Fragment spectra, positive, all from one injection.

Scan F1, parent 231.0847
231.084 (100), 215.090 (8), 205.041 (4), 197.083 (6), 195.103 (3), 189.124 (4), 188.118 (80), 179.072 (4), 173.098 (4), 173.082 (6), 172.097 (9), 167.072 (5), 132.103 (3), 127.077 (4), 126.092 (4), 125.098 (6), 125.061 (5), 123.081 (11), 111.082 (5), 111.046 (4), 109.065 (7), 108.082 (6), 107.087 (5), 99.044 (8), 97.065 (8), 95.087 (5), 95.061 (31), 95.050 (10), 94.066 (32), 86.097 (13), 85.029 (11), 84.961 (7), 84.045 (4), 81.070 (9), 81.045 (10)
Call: Small ions: 109.065 C7H9O+, 99.044 C5H7O2+, 97.065 C6H9O+, 95.061 C5H7N2+, 95.050 C6H7O+, 94.066 C6H8N+, 81.070 C6H9+, 81.045 C4H5N2+. It comes off at 41 s.

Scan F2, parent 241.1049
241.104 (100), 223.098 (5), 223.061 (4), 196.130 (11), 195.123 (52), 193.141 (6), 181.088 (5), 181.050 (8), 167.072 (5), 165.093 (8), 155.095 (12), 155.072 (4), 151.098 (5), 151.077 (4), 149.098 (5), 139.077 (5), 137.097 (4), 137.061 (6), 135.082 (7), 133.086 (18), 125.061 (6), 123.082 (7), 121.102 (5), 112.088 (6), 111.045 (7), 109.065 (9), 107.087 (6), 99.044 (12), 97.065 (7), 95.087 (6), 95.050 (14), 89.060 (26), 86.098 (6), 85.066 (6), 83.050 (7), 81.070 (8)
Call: Small ions: 151.098 C7H11N4+, 133.086 C6H13O3+, 99.044 C5H7O2+, 97.065 C6H9O+, 89.060 C4H9O2+, 81.070 C6H9+. Possible markers: 133.086 (polyethylene glycol unit), 89.060 (polyethylene glycol unit). It comes off at 41 s.

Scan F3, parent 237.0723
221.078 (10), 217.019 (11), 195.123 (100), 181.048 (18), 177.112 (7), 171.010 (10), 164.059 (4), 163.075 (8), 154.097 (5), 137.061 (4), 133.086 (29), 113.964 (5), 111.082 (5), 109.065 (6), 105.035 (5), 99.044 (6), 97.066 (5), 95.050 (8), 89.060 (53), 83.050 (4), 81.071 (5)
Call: Ion formula probably C10H14NaO5+. This ion alone may not settle the call. Much of the strong signal is not assigned to this ion. It comes off at 41 s.

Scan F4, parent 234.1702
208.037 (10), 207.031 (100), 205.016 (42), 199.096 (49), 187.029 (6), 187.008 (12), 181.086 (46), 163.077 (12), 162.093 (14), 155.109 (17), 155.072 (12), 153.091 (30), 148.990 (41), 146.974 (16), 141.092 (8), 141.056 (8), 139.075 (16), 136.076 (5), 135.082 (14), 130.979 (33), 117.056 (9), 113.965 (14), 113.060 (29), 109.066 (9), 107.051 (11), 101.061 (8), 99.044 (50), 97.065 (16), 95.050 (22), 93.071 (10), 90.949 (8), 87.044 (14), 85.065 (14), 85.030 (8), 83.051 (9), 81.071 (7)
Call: Likely formula C11H20O4 ([M+NH4]+, ion C11H24NO4+). Much of the strong signal is not assigned to this ion. It comes off at 42 s.

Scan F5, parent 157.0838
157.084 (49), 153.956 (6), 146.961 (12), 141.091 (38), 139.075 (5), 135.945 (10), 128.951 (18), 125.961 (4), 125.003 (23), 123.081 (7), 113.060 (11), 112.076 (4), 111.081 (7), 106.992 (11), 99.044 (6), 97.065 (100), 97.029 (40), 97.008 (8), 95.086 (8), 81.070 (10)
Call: Ion formula probably C6H14NaO3+. This spectrum alone may not be enough to confirm it. It comes off at 44 s.

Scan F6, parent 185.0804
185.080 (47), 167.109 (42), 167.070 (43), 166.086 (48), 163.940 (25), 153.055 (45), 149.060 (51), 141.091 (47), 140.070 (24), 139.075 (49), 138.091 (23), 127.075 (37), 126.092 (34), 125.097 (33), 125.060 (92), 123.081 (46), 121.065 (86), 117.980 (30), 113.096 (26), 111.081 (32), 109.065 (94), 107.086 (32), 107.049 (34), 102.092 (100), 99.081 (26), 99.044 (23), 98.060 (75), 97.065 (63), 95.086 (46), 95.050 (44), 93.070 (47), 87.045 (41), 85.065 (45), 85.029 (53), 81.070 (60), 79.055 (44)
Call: Likely formula C9H12O4 ([M+H]+, ion C9H13O4+). Confidence 0.80. It comes off at 44 s.
Chance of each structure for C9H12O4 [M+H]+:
- 16% Vanylglycol, COc1cc(C(O)CO)ccc1O
- 84% not listed
Peak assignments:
- 79.055 C6H7+
- 81.070 C6H9+
- 85.029 C4H5O2+
- 85.065 C5H9O+
- 87.045 C4H7O2+
- 93.070 C7H9+
- 95.050 C6H7O+
- 95.086 C7H11+
- 97.065 C6H9O+
- 99.044 C5H7O2+
- 99.081 C6H11O+
- 107.049 C7H7O+
- 107.086 C8H11+
- 109.065 C7H9O+
- 111.081 C7H11O+
- 113.096 C7H13O+
- 121.065 C8H9O+
- 125.060 C7H9O2+
- 127.075 C7H11O2+
- 139.075 C8H11O2+
- 141.091 C8H13O2+
- 149.060 C9H9O2+
- 153.055 C8H9O3+
- 167.070 C9H11O3+
- 185.080 C9H13O4+ precursor

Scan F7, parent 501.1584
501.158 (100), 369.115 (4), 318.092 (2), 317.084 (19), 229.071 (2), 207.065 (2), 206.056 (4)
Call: Tentatively COc1cc(OC)c(OC2OC(COC3OCC(O)(CO)C3O)C(O)C(O)C2O)c(OC)c1 or a related isomer (C20H30O13, [M+Na]+). Class: Organooxygen compounds. Confidence 0.50. It comes off at 45 s.
Peak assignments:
- 206.056 C9H11NaO4+•
- 207.065 C11H11O4+
- 229.071 C10H13O6+
- 317.084 C11H18NaO9+
- 369.115 C15H22NaO9+
- 501.158 C20H30NaO13+ precursor

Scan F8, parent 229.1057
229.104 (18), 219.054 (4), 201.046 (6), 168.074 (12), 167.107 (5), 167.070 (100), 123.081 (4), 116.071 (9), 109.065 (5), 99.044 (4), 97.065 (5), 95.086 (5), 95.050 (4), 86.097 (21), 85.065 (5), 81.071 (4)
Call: Small ions: 109.065 C7H9O+, 97.065 C6H9O+, 86.097 C5H12N+. Possible markers: 86.097 (leucine or isoleucine immonium). It comes off at 45 s.

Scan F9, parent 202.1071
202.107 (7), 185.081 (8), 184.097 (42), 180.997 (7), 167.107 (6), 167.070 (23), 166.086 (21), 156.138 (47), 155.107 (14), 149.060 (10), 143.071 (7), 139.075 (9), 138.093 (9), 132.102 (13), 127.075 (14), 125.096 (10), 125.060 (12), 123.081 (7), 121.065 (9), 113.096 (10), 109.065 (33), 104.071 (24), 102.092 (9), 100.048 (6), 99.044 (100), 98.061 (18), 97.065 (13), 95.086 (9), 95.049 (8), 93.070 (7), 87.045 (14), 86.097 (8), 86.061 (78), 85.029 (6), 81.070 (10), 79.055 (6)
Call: [M+H]+ of C9H15NO4; best candidate, uncertain: 4-(4-oxopentanoylamino)butanoic acid, CC(=O)CCC(=O)NCCCC(=O)O. Confidence 0.62. It comes off at 46 s.
Chance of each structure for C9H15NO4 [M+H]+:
- 62% 4-(4-oxopentanoylamino)butanoic acid, CC(=O)CCC(=O)NCCCC(=O)O
- 38% not listed
Peak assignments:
- 79.055 C6H7+
- 81.070 C6H9+
- 85.029 C4H5O2+
- 86.061 C4H8NO+
- 86.097 C5H12N+
- 87.045 C4H7O2+
- 93.070 C7H9+
- 95.049 C6H7O+
- 95.086 C7H11+
- 97.065 C6H9O+
- 98.061 C5H8NO+
- 99.044 C5H7O2+
- 102.092 C5H12NO+
- 104.071 C4H10NO2+
- 109.065 C7H9O+
- 113.096 C7H13O+
- 121.065 C8H9O+
- 125.060 C7H9O2+
- 127.075 C7H11O2+
- 132.102 C6H14NO2+
- 139.075 C8H11O2+
- 143.071 C7H11O3+
- 149.060 C9H9O2+
- 166.086 C9H12NO2+
- 167.070 C9H11O3+
- 184.097 C9H14NO3+
- 185.081 C9H13O4+
- 202.107 C9H16NO4+ precursor

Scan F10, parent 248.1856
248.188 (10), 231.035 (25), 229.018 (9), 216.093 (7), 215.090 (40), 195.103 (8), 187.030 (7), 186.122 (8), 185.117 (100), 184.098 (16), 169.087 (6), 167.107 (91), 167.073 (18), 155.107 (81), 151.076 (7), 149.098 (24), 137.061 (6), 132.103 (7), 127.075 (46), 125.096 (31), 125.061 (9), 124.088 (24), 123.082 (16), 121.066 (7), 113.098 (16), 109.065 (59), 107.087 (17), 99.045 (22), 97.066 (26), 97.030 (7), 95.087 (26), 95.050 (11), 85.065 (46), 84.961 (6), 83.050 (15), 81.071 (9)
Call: Likely formula C12H22O4 ([M+NH4]+, ion C12H26NO4+). Confidence 0.80. It comes off at 46 s.
Peak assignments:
- 81.071 C6H9+
- 83.050 C5H7O+
- 85.065 C5H9O+
- 95.050 C6H7O+
- 109.065 C7H9O+
- 125.061 C7H9O2+
- 127.075 C7H11O2+
- 155.107 C9H15O2+
- 167.107 C10H15O2+
- 185.117 C10H17O3+
- 248.188 C12H26NO4+ precursor

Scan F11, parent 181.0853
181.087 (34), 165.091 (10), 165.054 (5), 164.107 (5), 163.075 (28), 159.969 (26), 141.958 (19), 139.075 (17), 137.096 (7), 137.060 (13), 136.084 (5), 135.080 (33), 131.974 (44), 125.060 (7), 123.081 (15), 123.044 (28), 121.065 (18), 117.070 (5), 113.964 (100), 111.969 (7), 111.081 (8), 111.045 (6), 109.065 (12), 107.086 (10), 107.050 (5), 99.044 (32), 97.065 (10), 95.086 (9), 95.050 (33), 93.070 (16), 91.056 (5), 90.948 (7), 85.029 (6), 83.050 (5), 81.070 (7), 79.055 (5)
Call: Ion formula probably C10H13O3+. Confidence 0.67. It comes off at 46 s.
Peak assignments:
- 79.055 C6H7+
- 81.070 C6H9+
- 83.050 C5H7O+
- 85.029 C4H5O2+
- 93.070 C7H9+
- 95.050 C6H7O+
- 95.086 C7H11+
- 97.065 C6H9O+
- 99.044 C5H7O2+
- 107.050 C7H7O+
- 107.086 C8H11+
- 109.065 C7H9O+
- 111.045 C6H7O2+
- 111.081 C7H11O+
- 117.070 C9H9+
- 121.065 C8H9O+
- 123.044 C7H7O2+
- 125.060 C7H9O2+
- 137.060 C8H9O2+
- 137.096 C9H13O+
- 139.075 C8H11O2+
- 163.075 C10H11O2+
- 165.054 C9H9O3+
- 181.087 C10H13O3+ precursor

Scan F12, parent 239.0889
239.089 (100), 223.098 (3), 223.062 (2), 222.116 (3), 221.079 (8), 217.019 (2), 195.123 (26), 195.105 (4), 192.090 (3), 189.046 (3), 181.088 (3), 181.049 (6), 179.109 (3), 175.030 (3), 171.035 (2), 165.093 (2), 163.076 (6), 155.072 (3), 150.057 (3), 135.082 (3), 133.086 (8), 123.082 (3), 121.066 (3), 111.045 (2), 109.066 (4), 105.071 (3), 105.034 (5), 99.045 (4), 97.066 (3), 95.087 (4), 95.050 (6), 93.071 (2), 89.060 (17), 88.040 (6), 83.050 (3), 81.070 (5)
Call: Composition C10H16NaO5+; not identified further. This ion alone may not settle the call. It comes off at 47 s.

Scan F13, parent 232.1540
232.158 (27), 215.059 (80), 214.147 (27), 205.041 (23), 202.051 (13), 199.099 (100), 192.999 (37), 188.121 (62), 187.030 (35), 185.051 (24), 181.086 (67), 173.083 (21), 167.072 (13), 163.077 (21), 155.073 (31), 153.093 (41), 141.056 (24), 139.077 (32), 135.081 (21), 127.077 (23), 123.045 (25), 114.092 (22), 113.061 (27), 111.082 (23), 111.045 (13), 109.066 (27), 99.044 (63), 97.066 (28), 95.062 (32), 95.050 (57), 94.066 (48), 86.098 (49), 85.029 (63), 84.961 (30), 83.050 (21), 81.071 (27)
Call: Composition C11H22NO4+; not identified further. Much of the strong signal is not assigned to this ion. It comes off at 48 s.

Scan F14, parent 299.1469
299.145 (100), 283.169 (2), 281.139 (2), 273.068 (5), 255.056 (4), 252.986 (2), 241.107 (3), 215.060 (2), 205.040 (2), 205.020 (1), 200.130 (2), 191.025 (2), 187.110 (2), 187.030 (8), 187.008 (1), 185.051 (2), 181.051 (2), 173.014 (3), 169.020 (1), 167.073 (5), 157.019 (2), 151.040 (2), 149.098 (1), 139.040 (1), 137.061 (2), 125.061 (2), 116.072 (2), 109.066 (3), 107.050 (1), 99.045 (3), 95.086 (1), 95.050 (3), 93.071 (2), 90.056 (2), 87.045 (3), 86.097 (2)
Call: Small ions: 109.066 C7H9O+. It comes off at 50 s.

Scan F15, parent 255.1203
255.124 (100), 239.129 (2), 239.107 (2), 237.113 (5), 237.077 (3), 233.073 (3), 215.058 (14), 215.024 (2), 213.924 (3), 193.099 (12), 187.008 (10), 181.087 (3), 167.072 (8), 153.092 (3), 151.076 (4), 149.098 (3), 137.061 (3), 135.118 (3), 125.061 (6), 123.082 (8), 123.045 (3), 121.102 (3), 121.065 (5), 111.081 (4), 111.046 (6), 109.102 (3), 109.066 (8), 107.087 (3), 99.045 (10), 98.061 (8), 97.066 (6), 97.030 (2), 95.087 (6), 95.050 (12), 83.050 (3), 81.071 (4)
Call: Small ions: 111.081 C7H11O+. It comes off at 51 s.

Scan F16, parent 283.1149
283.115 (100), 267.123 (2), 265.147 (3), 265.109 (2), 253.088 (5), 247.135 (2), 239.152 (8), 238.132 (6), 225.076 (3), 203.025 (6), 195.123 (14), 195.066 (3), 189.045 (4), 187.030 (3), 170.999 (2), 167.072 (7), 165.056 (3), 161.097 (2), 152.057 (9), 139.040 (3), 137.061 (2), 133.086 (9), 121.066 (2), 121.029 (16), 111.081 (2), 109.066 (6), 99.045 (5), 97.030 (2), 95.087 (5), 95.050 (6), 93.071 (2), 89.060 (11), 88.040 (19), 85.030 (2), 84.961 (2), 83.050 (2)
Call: Small ions: 133.086 C6H13O3+, 93.071 C7H9+, 89.060 C4H9O2+, 88.040 C3H6NO2+. Possible markers: 133.086 (polyethylene glycol unit), 89.060 (polyethylene glycol unit). It comes off at 52 s.

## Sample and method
Source given for the study: environmental samples
Acquired on: Q-Exactive
Preparation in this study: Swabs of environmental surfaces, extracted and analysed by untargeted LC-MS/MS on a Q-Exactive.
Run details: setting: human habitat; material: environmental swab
Project: MS Human Habitat Group 2
